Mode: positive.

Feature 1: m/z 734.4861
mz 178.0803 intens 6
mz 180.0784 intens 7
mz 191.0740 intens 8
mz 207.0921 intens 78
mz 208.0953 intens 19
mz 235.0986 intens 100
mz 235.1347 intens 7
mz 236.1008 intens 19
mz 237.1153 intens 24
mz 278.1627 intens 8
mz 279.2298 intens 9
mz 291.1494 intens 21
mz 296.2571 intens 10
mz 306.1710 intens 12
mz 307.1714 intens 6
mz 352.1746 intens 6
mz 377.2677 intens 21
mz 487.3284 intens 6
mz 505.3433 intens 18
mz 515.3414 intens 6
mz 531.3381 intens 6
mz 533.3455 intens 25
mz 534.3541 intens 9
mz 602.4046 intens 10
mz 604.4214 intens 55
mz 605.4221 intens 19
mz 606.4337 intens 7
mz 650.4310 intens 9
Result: Formula candidates: C40H69N3O7P+ (score 0.13, explains 100%). Retention time: 11.0 min.

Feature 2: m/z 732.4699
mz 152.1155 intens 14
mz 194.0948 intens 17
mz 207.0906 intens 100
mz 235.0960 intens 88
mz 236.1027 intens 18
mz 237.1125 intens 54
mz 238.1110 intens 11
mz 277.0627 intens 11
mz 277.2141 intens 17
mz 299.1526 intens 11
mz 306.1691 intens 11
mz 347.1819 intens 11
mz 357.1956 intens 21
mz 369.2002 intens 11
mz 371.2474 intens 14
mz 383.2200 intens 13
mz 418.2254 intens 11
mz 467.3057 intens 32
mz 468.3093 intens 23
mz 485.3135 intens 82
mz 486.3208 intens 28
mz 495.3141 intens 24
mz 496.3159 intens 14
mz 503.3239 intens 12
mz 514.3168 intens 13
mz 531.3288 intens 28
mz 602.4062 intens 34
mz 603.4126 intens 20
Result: Unknown. Retention time: 11.3 min.

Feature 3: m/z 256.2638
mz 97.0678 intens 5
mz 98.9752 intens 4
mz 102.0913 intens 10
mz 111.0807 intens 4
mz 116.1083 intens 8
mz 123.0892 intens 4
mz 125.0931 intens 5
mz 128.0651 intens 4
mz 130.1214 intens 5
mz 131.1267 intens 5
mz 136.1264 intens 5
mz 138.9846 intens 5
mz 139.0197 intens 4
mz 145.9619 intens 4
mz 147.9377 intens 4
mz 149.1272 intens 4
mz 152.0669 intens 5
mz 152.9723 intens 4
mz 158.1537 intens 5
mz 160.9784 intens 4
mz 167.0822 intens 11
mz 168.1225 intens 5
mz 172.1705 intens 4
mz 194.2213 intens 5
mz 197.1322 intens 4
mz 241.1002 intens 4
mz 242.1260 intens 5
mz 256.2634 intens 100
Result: Ion formula probably C16H34NO+. Retention time: 11.3 min.

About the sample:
Organisms in the study include: Homo sapiens, Rattus norvegicus
MS platform: maXis
Preparation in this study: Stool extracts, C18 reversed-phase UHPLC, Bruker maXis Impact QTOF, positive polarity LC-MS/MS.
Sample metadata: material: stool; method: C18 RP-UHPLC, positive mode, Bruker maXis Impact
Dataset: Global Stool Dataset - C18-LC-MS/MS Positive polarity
Keywords: Stool
Repository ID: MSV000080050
